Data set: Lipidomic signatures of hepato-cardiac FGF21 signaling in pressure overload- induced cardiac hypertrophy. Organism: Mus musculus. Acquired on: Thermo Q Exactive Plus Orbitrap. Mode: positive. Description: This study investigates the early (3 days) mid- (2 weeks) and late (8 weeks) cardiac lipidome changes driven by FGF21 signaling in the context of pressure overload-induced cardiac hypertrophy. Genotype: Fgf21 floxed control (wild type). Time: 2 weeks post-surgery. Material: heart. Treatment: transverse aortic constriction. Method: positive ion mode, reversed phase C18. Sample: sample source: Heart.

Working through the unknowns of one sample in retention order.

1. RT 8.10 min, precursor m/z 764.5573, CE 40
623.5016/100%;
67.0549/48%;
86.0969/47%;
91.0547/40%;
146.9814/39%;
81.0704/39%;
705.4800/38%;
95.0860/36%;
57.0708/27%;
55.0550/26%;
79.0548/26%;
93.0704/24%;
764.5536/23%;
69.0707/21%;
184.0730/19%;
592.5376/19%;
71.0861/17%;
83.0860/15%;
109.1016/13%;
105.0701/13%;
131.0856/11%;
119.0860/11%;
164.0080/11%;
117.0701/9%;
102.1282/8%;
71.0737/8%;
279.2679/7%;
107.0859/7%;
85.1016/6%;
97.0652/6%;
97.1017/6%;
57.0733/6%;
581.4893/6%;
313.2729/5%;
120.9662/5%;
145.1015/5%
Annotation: Likely formula C42H80NO7P ([M+Na]+, ion C42H80NNaO7P+). Likely class: Glycerophospholipids. This scan alone may not settle the call. Confidence 0.84. The spectrum may be mixed.
Fragment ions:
- m/z 764.5536 C42H80NNaO7P+ (precursor)
- m/z 313.2729 C19H37O3+
- m/z 164.0080 C2H8NNaO4P+
- m/z 146.9814 C2H5NaO4P+
- m/z 145.1015 C11H13+
- m/z 131.0856 C10H11+
- m/z 119.0860 C9H11+
- m/z 117.0701 C9H9+
- m/z 109.1016 C8H13+
- m/z 107.0859 C8H11+
- m/z 105.0701 C8H9+
- m/z 102.1282 C6H16N+
- m/z 97.1017 C7H13+
- m/z 97.0652 C6H9O+
- m/z 95.0860 C7H11+
- m/z 93.0704 C7H9+
- m/z 91.0547 C7H7+
- m/z 86.0969 C5H12N+
- m/z 85.1016 C6H13+
- m/z 83.0860 C6H11+
- m/z 81.0704 C6H9+
- m/z 79.0548 C6H7+
- m/z 71.0861 C5H11+
- m/z 69.0707 C5H9+
- m/z 67.0549 C5H7+
- m/z 57.0708 C4H9+
- m/z 55.0550 C4H7+

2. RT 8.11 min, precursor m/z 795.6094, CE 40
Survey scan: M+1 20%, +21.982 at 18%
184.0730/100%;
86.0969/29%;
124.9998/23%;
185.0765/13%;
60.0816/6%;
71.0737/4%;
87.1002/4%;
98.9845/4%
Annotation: Probably PC O-38:5, C46H84NO7P, as [M+H]+. What was isolated is the M+1 isotope of that ion. Confidence 0.90.

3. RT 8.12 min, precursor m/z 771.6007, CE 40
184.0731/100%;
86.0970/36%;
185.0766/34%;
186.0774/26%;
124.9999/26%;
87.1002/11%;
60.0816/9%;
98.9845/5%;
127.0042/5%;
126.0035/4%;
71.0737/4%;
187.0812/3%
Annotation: Small ions: 86.0970 C5H12N+, 60.0816 C3H10N+.

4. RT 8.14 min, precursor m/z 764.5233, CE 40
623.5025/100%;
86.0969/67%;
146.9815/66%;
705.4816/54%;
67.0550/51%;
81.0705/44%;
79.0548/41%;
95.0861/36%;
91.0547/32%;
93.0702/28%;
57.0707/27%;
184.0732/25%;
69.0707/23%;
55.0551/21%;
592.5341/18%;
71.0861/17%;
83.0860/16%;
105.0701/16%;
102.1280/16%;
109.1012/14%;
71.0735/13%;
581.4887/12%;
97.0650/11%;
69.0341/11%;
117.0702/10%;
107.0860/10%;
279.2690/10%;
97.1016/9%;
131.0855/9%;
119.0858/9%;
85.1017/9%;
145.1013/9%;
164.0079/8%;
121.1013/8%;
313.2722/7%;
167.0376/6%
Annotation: Ion formula probably C41H76NNaO8P+. Likely class: Glycerophospholipids. Confidence 0.74. The spectrum may be mixed.
Fragment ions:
- m/z 705.4816 C39H71NaO7P+ (loss of C2H5NO)
- m/z 623.5025 C39H68NaO4+
- m/z 592.5341 C37H70NO4+
- m/z 279.2690 C19H35O+
- m/z 164.0079 C2H8NNaO4P+
- m/z 146.9815 C2H5NaO4P+
- m/z 145.1013 C11H13+
- m/z 131.0855 C10H11+
- m/z 121.1013 C9H13+
- m/z 119.0858 C9H11+
- m/z 117.0702 C9H9+
- m/z 109.1012 C8H13+
- m/z 107.0860 C8H11+
- m/z 105.0701 C8H9+
- m/z 102.1280 C6H16N+
- m/z 97.1016 C7H13+
- m/z 97.0650 C6H9O+
- m/z 95.0861 C7H11+
- m/z 93.0702 C7H9+
- m/z 91.0547 C7H7+
- m/z 86.0969 C5H12N+
- m/z 85.1017 C6H13+
- m/z 83.0860 C6H11+
- m/z 81.0705 C6H9+
- m/z 79.0548 C6H7+
- m/z 71.0861 C5H11+
- m/z 69.0707 C5H9+
- m/z 69.0341 C4H5O+
- m/z 67.0550 C5H7+
- m/z 57.0707 C4H9+
- m/z 55.0551 C4H7+

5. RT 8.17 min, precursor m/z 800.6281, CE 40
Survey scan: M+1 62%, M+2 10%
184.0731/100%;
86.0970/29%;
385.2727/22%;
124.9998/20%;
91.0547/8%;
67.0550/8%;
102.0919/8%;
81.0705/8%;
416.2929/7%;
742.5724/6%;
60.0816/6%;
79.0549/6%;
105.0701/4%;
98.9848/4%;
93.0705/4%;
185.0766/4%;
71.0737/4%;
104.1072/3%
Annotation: Small ions: 91.0547 C7H7+, 86.0970 C5H12N+, 81.0705 C6H9+, 79.0549 C6H7+, 67.0550 C5H7+, 60.0816 C3H10N+.

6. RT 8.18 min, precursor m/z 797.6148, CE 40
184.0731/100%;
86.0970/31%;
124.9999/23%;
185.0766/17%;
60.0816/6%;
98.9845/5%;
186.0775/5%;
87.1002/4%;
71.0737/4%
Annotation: Small ions: 86.0970 C5H12N+, 60.0816 C3H10N+. The spectrum may be mixed.

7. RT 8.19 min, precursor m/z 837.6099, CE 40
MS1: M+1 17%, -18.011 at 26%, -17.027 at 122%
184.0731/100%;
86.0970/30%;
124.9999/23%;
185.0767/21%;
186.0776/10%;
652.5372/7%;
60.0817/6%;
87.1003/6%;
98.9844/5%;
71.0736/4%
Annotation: Ion formula probably C47H86N2O8P+.
Fragment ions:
- m/z 124.9999 C2H6O4P+
- m/z 98.9844 H4O4P+
- m/z 86.0970 C5H12N+
- m/z 60.0817 C3H10N+

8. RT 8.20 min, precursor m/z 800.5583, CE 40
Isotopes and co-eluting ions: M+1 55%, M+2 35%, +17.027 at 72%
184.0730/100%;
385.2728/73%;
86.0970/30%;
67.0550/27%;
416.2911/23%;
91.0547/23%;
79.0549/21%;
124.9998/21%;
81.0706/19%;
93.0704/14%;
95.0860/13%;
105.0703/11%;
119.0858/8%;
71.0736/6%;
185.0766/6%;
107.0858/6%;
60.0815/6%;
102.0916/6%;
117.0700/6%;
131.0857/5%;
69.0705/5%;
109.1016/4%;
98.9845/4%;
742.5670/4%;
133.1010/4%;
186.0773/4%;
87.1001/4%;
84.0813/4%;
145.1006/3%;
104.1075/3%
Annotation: Ion formula probably C47H79NO7P+. Another ion of the same compound would help confirm this. Confidence 0.71.
Fragment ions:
- m/z 416.2911 C22H43NO4P+
- m/z 133.1010 C10H13+
- m/z 131.0857 C10H11+
- m/z 124.9998 C2H6O4P+
- m/z 119.0858 C9H11+
- m/z 117.0700 C9H9+
- m/z 109.1016 C8H13+
- m/z 107.0858 C8H11+
- m/z 105.0703 C8H9+
- m/z 102.0916 C5H12NO+
- m/z 98.9845 H4O4P+
- m/z 95.0860 C7H11+
- m/z 93.0704 C7H9+
- m/z 91.0547 C7H7+
- m/z 86.0970 C5H12N+
- m/z 81.0706 C6H9+
- m/z 79.0549 C6H7+
- m/z 69.0705 C5H9+
- m/z 67.0550 C5H7+
- m/z 60.0815 C3H10N+

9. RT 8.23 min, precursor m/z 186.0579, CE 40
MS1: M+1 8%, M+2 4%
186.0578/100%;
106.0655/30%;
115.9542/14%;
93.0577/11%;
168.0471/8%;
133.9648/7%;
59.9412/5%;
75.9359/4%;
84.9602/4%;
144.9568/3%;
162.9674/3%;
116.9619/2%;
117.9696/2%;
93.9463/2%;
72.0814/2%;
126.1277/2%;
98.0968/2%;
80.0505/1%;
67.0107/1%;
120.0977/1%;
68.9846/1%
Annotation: Ion formula probably C8H12NO2S+. The call may need more than this one scan.

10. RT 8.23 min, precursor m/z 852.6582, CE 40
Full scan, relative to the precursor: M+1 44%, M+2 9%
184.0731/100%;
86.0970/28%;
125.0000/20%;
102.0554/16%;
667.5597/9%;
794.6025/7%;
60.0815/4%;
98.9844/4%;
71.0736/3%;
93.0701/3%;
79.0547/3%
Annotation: Small ions: 102.0554 C4H8NO2+, 86.0970 C5H12N+.

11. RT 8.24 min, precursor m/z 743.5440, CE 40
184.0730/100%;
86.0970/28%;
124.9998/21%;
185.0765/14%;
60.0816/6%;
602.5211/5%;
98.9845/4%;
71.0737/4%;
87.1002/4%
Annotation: The ion is C41H77NO8P+. Likely class: Glycerophospholipids. What was isolated is the M+1 isotope of that ion. Confidence 0.92. The spectrum may be mixed.

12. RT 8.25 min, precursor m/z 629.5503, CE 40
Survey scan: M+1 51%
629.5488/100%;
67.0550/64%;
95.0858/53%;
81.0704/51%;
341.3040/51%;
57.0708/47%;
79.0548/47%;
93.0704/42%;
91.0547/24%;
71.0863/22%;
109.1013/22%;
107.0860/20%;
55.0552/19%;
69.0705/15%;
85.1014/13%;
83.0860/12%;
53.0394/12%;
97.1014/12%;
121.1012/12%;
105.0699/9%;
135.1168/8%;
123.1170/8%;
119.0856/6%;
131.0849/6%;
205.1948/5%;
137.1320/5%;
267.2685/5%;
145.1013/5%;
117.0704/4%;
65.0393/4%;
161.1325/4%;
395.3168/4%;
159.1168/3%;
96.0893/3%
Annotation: Ion formula probably C41H73O4+. Confidence 0.74.
Fragment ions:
- m/z 629.5488 C41H73O4+ (precursor)
- m/z 395.3168 C24H43O4+
- m/z 341.3040 C21H41O3+
- m/z 267.2685 C18H35O+
- m/z 205.1948 C15H25+
- m/z 161.1325 C12H17+
- m/z 159.1168 C12H15+
- m/z 145.1013 C11H13+
- m/z 137.1320 C10H17+
- m/z 135.1168 C10H15+
- m/z 123.1170 C9H15+
- m/z 121.1012 C9H13+
- m/z 119.0856 C9H11+
- m/z 117.0704 C9H9+
- m/z 109.1013 C8H13+
- m/z 107.0860 C8H11+
- m/z 105.0699 C8H9+
- m/z 97.1014 C7H13+
- m/z 95.0858 C7H11+
- m/z 93.0704 C7H9+
- m/z 91.0547 C7H7+
- m/z 85.1014 C6H13+
- m/z 83.0860 C6H11+
- m/z 81.0704 C6H9+
- m/z 79.0548 C6H7+
- m/z 71.0863 C5H11+
- m/z 69.0705 C5H9+
- m/z 67.0550 C5H7+
- m/z 65.0393 C5H5+
- m/z 57.0708 C4H9+
- m/z 55.0552 C4H7+
- m/z 53.0394 C4H5+

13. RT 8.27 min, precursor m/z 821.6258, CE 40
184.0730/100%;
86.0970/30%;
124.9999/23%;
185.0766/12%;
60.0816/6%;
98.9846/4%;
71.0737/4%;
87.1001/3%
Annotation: A weak lead: PC O-40:6, C48H86NO7P, [M+H]+. What was isolated is the M+1 isotope of that ion. Confidence 0.61.

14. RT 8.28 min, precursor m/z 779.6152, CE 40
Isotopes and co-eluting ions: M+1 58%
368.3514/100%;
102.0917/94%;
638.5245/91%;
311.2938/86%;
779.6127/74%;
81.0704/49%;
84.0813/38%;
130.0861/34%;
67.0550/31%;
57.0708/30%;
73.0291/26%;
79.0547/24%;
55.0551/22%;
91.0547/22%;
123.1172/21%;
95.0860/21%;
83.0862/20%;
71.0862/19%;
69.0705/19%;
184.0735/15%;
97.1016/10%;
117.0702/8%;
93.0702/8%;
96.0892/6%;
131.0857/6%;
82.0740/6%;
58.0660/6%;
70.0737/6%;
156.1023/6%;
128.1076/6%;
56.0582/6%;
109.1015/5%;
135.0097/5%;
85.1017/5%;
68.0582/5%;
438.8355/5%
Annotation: Small ions: 131.0857 C10H11+, 128.1076 C7H14NO+, 123.1172 C9H15+, 117.0702 C9H9+, 109.1015 C8H13+, 97.1016 C7H13+, 95.0860 C7H11+, 93.0702 C7H9+, 91.0547 C7H7+, 84.0813 C5H10N+, 83.0862 C6H11+, 81.0704 C6H9+, 79.0547 C6H7+, 73.0291 C3H5O2+, 71.0862 C5H11+, 69.0705 C5H9+, 67.0550 C5H7+, 58.0660 C3H8N+, 57.0708 C4H9+, 55.0551 C4H7+. Possible markers: 91.0547 (benzyl or tropylium), 84.0813 (lysine or pipecolate immonium).

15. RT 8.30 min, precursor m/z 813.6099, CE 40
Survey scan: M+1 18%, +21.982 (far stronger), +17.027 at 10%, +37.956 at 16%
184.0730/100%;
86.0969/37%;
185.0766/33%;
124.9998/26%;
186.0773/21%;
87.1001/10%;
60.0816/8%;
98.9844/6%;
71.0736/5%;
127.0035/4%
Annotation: Ion formula probably C45H86N2O8P+.
Fragment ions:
- m/z 124.9998 C2H6O4P+
- m/z 98.9844 H4O4P+
- m/z 86.0969 C5H12N+
- m/z 60.0816 C3H10N+

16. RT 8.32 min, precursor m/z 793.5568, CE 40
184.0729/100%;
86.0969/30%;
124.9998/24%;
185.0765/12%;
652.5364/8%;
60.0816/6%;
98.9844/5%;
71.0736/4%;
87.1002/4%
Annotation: The ion is C45H79NO8P+. Likely class: Glycerophospholipids. What was isolated is the M+1 isotope of that ion. Confidence 0.95. The spectrum may be mixed.
